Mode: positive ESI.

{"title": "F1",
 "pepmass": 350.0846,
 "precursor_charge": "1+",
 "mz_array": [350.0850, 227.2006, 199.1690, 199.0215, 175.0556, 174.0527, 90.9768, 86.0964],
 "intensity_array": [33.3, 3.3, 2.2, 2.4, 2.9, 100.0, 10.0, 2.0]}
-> Likely Acetaminophen glucuronide, CC(=O)Nc1ccc(OC2OC(C(=O)O)C(O)C(O)C2O)cc1 or a close isomer (C14H17NO8, [M+Na]+). Likely class: Organooxygen compounds. Confidence 0.88. Elutes at 27 s.
Peak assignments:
- m/z 174.0527 C8H9NNaO2+
- m/z 350.0850 precursor
Structure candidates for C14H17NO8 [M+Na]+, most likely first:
- Acetaminophen glucuronide, CC(=O)Nc1ccc(OC2OC(C(=O)O)C(O)C(O)C2O)cc1, p=0.88
- other, p=0.12

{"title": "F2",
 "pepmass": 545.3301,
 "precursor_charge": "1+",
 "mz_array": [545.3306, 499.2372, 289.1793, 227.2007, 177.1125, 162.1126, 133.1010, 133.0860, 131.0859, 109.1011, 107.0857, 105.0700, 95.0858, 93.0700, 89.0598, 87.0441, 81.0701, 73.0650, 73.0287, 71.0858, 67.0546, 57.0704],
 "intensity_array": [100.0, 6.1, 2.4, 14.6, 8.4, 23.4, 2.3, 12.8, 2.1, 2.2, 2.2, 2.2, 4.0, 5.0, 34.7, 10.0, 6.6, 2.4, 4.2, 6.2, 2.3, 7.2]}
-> Ion formula probably C26H50NaO10+. This ion alone may not settle the call. Confidence 0.66. Elutes at 337 s.
Peak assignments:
- m/z 57.0704 C4H9+
- m/z 67.0546 C5H7+
- m/z 71.0858 C5H11+
- m/z 73.0287 C3H5O2+
- m/z 73.0650 C4H9O+
- m/z 81.0701 C6H9+
- m/z 87.0441 C4H7O2+
- m/z 89.0598 C4H9O2+
- m/z 93.0700 C7H9+
- m/z 95.0858 C7H11+
- m/z 105.0700 C8H9+
- m/z 107.0857 C8H11+
- m/z 109.1011 C8H13+
- m/z 131.0859 C10H11+
- m/z 177.1125 C8H17O4+
- m/z 227.2007 C14H27O2+
- m/z 289.1793 C18H25O3+
- m/z 545.3306 precursor

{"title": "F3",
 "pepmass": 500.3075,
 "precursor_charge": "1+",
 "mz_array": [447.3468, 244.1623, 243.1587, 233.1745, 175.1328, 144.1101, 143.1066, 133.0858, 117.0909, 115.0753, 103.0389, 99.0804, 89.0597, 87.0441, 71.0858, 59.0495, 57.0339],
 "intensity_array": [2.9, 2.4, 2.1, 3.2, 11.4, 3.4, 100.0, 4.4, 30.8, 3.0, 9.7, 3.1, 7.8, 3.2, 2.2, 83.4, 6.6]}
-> Tentatively CCCCCC(=O)OCCOCCOCCOCCOCCOCCOCCOCC(=O)O (C22H42O11, [M+NH4]+). Likely class: Carboxylic acids and derivatives. Confidence 0.52. Elutes at 270 s.
Peak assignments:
- m/z 57.0339 C3H5O+
- m/z 59.0495 C3H7O+
- m/z 89.0597 C4H9O2+
- m/z 103.0389 C4H7O3+
- m/z 117.0909 C6H13O2+
- m/z 143.1066 C8H15O2+
- m/z 175.1328 C9H19O3+
Structure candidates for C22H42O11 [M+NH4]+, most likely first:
- CCCCCC(=O)OCCOCCOCCOCCOCCOCCOCCOCC(=O)O, p=0.52
- other, p=0.48

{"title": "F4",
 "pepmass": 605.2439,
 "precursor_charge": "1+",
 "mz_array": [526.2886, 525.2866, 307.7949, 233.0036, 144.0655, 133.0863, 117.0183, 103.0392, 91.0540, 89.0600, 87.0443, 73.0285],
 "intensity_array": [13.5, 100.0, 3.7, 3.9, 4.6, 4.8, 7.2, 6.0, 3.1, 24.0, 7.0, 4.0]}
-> Ion formula probably C22H46NaO15S+. This ion alone may not settle the call. Confidence 0.65. Elutes at 159 s.
Peak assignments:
- m/z 87.0443 C4H7O2+
- m/z 89.0600 C4H9O2+
- m/z 103.0392 C4H7O3+
- m/z 117.0183 C4H5O4+
- m/z 525.2866 C22H46NaO12+ (SO3 lost)

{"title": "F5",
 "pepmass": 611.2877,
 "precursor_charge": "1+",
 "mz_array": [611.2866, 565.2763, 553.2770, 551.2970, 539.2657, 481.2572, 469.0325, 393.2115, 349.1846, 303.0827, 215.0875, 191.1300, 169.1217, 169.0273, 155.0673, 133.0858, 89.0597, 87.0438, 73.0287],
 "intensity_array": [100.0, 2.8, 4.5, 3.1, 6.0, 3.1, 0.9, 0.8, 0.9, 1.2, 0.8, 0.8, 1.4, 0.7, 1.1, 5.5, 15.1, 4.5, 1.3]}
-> Fragments with one fitting formula: 89.0597 C4H9O2+, 87.0438 C4H7O2+, 73.0287 C3H5O2+. Elutes at 197 s.

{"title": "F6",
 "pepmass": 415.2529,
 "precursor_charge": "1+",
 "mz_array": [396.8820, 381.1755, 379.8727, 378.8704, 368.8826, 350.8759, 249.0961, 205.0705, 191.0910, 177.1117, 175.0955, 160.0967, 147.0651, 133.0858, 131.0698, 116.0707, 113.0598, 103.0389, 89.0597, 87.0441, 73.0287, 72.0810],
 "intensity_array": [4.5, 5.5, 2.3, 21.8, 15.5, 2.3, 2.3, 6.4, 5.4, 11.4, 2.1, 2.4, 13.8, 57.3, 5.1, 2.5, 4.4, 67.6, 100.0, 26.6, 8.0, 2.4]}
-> Tentatively Nonaethylene glycol, OCCOCCOCCOCCOCCOCCOCCOCCOCCO (C18H38O10, [M+H]+). Likely class: Organooxygen compounds. Confidence 0.59. Elutes at 137 s.
Peak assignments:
- m/z 73.0287 C3H5O2+
- m/z 87.0441 C4H7O2+
- m/z 89.0597 C4H9O2+
- m/z 103.0389 C4H7O3+
- m/z 113.0598 C6H9O2+
- m/z 131.0698 C6H11O3+
- m/z 147.0651 C6H11O4+
- m/z 177.1117 C8H17O4+
- m/z 191.0910 C8H15O5+
- m/z 205.0705 C8H13O6+
Structure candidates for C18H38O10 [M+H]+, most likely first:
- Nonaethylene glycol, OCCOCCOCCOCCOCCOCCOCCOCCOCCO, p=0.59
- other, p=0.41

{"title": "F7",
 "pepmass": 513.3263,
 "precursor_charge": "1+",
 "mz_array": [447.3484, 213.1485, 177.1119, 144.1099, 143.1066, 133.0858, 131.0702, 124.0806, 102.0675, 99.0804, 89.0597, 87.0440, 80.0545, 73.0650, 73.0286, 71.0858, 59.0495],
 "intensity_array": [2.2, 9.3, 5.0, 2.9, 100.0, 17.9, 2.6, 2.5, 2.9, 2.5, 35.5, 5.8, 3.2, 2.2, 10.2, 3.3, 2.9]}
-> Tentatively CCCCCC(=O)OCCOCCOCCOCCOCCOCCOCCOCCOCCO (C24H48O11, [M+H]+). Confidence 0.55. Elutes at 270 s.
Peak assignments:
- m/z 73.0286 C3H5O2+
- m/z 87.0440 C4H7O2+
- m/z 89.0597 C4H9O2+
- m/z 143.1066 C8H15O2+
- m/z 177.1119 C8H17O4+
- m/z 213.1485 C12H21O3+
Structure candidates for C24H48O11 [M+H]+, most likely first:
- CCCCCC(=O)OCCOCCOCCOCCOCCOCCOCCOCCOCCO, p=0.55
- other, p=0.45

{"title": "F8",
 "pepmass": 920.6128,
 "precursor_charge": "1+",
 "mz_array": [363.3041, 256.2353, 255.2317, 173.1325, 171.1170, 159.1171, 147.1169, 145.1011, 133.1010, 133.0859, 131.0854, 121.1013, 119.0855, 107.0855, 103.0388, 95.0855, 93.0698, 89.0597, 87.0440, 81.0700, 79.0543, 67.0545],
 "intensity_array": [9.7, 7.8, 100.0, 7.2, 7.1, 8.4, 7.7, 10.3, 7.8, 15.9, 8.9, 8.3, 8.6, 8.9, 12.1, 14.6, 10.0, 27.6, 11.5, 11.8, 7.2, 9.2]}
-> Fragments with one fitting formula: 173.1325 C13H17+, 171.1170 C13H15+, 159.1171 C12H15+, 147.1169 C11H15+, 145.1011 C11H13+, 131.0854 C10H11+, 121.1013 C9H13+, 119.0855 C9H11+, 107.0855 C8H11+, 103.0388 C4H7O3+, 95.0855 C7H11+, 93.0698 C7H9+, 89.0597 C4H9O2+, 87.0440 C4H7O2+, 81.0700 C6H9+, 79.0543 C6H7+, 67.0545 C5H7+. Elutes at 432 s.

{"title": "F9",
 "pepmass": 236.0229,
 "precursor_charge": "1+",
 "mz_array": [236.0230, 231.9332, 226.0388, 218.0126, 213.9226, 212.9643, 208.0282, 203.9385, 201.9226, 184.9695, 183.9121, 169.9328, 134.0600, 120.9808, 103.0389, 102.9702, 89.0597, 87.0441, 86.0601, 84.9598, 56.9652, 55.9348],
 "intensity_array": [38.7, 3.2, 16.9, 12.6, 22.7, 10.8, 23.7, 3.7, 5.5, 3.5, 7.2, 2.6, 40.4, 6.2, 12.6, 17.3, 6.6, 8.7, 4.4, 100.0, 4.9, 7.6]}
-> Losses from the precursor: H2O to 218.0126, CO to 208.0282. Fragments with one fitting formula: 103.0389 C4H7O3+, 89.0597 C4H9O2+, 87.0441 C4H7O2+. Elutes at 35 s.

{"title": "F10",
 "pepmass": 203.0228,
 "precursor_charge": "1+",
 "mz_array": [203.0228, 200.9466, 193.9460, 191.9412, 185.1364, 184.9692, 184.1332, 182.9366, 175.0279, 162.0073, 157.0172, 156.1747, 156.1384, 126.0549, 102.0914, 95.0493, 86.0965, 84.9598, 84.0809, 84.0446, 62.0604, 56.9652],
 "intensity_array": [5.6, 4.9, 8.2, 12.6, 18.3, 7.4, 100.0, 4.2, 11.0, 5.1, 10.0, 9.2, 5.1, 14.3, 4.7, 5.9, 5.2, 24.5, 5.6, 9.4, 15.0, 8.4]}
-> Losses from the precursor: CO to 175.0279, CH2O2 to 157.0172. Fragments with one fitting formula: 126.0549 C6H8NO2+, 95.0493 C6H7O+, 84.0446 C4H6NO+. Elutes at 116 s.

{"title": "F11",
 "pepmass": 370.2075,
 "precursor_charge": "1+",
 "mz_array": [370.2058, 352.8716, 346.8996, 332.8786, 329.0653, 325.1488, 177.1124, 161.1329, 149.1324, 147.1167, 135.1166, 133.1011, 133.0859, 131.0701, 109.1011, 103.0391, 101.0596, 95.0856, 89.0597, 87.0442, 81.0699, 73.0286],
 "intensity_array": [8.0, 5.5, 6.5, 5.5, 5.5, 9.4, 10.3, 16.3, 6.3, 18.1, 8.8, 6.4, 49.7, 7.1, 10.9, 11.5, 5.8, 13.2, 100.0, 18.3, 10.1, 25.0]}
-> Candidate ion formulas, none certain: C15H32NO9+ 0.69. The first would be C15H28O9 as [M+NH4]+. Assuming C15H32NO9+: main product ions: 325.1488 C13H25O9+, 177.1124 C8H17O4+, 161.1329 C12H17+, 149.1324 C11H17+, 147.1167 C11H15+, 135.1166 C10H15+, 131.0701 C6H11O3+, 109.1011 C8H13+, 103.0391 C4H7O3+, 101.0596 C5H9O2+, 95.0856 C7H11+, 89.0597 C4H9O2+, 87.0442 C4H7O2+, 81.0699 C6H9+, 73.0286 C3H5O2+. Elutes at 139 s.

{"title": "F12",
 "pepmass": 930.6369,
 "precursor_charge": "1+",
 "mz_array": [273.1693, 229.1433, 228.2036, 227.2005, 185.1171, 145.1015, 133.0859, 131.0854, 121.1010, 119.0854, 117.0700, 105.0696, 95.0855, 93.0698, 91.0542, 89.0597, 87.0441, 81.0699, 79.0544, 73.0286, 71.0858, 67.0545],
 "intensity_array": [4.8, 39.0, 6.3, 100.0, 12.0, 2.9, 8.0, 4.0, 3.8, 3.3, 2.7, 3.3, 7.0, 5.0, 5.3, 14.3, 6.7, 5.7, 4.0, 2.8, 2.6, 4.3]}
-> Likely formula C46H88O17 ([M+NH4]+, ion C46H92NO17+). Confidence 0.71. Elutes at 446 s.
Peak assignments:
- m/z 67.0545 C5H7+
- m/z 79.0544 C6H7+
- m/z 81.0699 C6H9+
- m/z 87.0441 C4H7O2+
- m/z 89.0597 C4H9O2+
- m/z 91.0542 C7H7+
- m/z 93.0698 C7H9+
- m/z 95.0855 C7H11+
- m/z 185.1171 C10H17O3+
- m/z 227.2005 C14H27O2+
- m/z 229.1433 C12H21O4+
- m/z 273.1693 C14H25O5+
Structure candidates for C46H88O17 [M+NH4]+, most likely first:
- CCCCCCCCCCCC(=O)OCCOCCOCCOCCOCCOCCOCCOCCOCCOCCOCCOCCOC(=O)CCCCCCCCC(=O)O (in silico), p=0.21
- other, p=0.79

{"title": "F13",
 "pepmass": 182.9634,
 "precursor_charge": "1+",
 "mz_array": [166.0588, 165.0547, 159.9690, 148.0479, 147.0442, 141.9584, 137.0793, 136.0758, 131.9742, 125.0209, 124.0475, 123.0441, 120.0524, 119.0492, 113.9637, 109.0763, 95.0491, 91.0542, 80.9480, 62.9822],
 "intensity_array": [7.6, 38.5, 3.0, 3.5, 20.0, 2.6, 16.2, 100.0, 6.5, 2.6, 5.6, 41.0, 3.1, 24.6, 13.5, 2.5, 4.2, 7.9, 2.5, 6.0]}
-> Unassigned. Elutes at 15 s.

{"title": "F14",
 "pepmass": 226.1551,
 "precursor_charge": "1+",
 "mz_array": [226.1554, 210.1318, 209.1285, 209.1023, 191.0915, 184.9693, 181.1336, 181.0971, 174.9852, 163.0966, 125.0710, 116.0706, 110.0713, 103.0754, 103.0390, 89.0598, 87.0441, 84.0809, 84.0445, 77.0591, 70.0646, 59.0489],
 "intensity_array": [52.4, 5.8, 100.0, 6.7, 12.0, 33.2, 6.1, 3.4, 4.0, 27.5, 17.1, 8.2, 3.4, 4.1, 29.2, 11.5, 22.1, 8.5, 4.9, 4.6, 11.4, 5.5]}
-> Likely formula C11H16N2O2 ([M+NH4]+, ion C11H20N3O2+). Confidence 0.85. Elutes at 24 s.
Peak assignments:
- m/z 59.0489 C3H7O+
- m/z 70.0646 C4H8N+
- m/z 77.0591 C3H9O2+
- m/z 84.0445 C4H6NO+
- m/z 84.0809 C5H10N+
- m/z 87.0441 C4H7O2+
- m/z 103.0754 C5H11O2+
- m/z 116.0706 C5H10NO2+
- m/z 125.0710 C6H9N2O+
- m/z 181.1336 C10H17N2O+ (CH3NO lost)
- m/z 209.1285 C11H17N2O2+ (NH3 lost)
- m/z 226.1554 precursor

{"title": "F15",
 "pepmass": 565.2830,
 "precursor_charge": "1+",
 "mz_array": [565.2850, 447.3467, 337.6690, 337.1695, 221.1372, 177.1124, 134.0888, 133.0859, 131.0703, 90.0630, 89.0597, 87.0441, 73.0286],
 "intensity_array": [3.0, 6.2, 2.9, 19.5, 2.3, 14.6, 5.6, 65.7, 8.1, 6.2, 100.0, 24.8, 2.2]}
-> Likely formula C24H46O13 ([M+Na]+, ion C24H46NaO13+). This ion alone may not settle the call. Confidence 0.78. Elutes at 186 s.
Peak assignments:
- m/z 87.0441 C4H7O2+
- m/z 89.0597 C4H9O2+
- m/z 131.0703 C6H11O3+
- m/z 177.1124 C8H17O4+
- m/z 565.2850 precursor

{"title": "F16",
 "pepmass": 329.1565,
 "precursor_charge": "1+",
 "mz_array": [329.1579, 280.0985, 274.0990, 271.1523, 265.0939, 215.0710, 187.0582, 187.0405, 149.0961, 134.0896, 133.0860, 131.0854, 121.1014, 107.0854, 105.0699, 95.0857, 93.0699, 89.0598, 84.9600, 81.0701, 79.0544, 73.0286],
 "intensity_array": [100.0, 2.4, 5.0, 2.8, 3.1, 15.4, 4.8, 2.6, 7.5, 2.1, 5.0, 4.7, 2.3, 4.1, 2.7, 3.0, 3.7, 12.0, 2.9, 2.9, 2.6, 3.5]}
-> Fragments with one fitting formula: 149.0961 C10H13O+, 131.0854 C10H11+, 121.1014 C9H13+, 107.0854 C8H11+, 105.0699 C8H9+, 95.0857 C7H11+, 93.0699 C7H9+, 89.0598 C4H9O2+, 81.0701 C6H9+, 79.0544 C6H7+, 73.0286 C3H5O2+. Elutes at 254 s.

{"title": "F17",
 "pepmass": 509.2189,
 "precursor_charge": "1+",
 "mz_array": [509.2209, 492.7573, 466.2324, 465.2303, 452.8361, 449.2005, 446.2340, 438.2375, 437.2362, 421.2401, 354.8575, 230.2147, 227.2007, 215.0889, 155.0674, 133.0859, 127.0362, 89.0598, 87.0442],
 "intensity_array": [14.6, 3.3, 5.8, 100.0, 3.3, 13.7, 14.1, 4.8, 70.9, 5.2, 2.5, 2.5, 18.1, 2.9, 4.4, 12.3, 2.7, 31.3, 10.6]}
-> Ion formula probably C20H38NaO13+. Confidence 0.61. Elutes at 140 s.
Peak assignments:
- m/z 87.0442 C4H7O2+
- m/z 89.0598 C4H9O2+
- m/z 155.0674 C6H12NaO3+
- m/z 227.2007 C14H27O2+
- m/z 421.2401 C18H38NaO9+ (C2O4 lost)
- m/z 437.2362 C18H38NaO10+ (C2O3 lost)
- m/z 465.2303 C19H38NaO11+ (CO2 lost)
- m/z 509.2209 precursor
Structure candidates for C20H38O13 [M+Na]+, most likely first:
- O=C(O)C(=O)OCCOCCOCCOCCOCCOCCOCCOCCOCCO (in silico), p=0.19
- other, p=0.81

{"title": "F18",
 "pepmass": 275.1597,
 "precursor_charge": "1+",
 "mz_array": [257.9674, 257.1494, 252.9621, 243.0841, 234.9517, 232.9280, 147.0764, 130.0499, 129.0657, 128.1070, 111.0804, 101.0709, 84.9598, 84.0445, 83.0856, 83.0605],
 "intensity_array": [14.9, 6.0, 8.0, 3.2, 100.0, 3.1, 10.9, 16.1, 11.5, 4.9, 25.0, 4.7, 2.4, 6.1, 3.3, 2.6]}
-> Likely formula C12H22N2O5 ([M+H]+, ion C12H23N2O5+). Some main peaks are unassigned, so the spectrum may be mixed. Elutes at 72 s.

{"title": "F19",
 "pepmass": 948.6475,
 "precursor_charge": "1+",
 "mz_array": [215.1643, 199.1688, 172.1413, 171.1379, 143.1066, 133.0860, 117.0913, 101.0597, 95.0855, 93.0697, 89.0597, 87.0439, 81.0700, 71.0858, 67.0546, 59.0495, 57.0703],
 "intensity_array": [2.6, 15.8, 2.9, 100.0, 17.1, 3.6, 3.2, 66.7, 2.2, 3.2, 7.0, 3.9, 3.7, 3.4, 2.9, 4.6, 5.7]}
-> Fragments with one fitting formula: 171.1379 C10H19O2+, 143.1066 C8H15O2+, 101.0597 C5H9O2+, 89.0597 C4H9O2+, 57.0703 C4H9+. Elutes at 436 s.

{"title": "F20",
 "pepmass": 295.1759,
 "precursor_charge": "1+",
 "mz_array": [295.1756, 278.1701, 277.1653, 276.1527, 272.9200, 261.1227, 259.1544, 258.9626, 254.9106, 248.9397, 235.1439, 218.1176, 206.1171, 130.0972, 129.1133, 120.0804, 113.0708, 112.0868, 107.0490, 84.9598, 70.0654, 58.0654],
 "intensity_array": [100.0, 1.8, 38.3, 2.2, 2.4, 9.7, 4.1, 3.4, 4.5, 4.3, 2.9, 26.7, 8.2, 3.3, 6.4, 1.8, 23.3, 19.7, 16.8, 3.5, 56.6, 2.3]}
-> Candidate ion formulas, none certain: C14H23N4O3+ 0.86. The first would be C14H22N4O3 as [M+H]+. Assuming C14H23N4O3+: fragment formulas: 277.1653 C14H21N4O2+, 259.1544 C14H19N4O+, 235.1439 C13H19N2O2+, 218.1176 C13H16NO2+, 206.1171 C12H16NO2+, 130.0972 C5H12N3O+, 129.1133 C5H13N4+, 113.0708 C5H9N2O+, 112.0868 C5H10N3+, 107.0490 C7H7O+, 70.0654 C4H8N+, 58.0654 C3H8N+. Losses from the precursor: H2O to 277.1653. Elutes at 55 s.

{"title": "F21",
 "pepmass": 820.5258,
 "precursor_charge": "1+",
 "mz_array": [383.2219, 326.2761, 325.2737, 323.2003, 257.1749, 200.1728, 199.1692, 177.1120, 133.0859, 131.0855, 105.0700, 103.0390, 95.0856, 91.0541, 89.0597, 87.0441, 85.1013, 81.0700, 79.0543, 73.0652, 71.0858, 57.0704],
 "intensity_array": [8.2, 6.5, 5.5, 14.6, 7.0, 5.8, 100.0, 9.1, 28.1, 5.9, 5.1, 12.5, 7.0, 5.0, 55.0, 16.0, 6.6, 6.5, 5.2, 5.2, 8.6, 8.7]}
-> Fragments with one fitting formula: 131.0855 C10H11+, 105.0700 C8H9+, 103.0390 C4H7O3+, 95.0856 C7H11+, 91.0541 C7H7+, 89.0597 C4H9O2+, 87.0441 C4H7O2+, 85.1013 C6H13+, 81.0700 C6H9+, 79.0543 C6H7+, 73.0652 C4H9O+, 71.0858 C5H11+, 57.0704 C4H9+. Elutes at 359 s.

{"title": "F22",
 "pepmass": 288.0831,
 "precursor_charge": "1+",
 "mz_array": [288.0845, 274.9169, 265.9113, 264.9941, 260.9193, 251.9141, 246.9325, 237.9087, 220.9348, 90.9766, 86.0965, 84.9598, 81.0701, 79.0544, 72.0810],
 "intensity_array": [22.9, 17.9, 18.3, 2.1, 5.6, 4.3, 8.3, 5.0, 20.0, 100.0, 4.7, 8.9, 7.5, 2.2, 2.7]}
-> Ion formula probably C13H15NNaO5+. This scan alone may not settle the call. Some main peaks are unassigned, so the spectrum may be mixed. Elutes at 140 s.

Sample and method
Sample origin: Homo sapiens
Instrument: Q Exactive
Study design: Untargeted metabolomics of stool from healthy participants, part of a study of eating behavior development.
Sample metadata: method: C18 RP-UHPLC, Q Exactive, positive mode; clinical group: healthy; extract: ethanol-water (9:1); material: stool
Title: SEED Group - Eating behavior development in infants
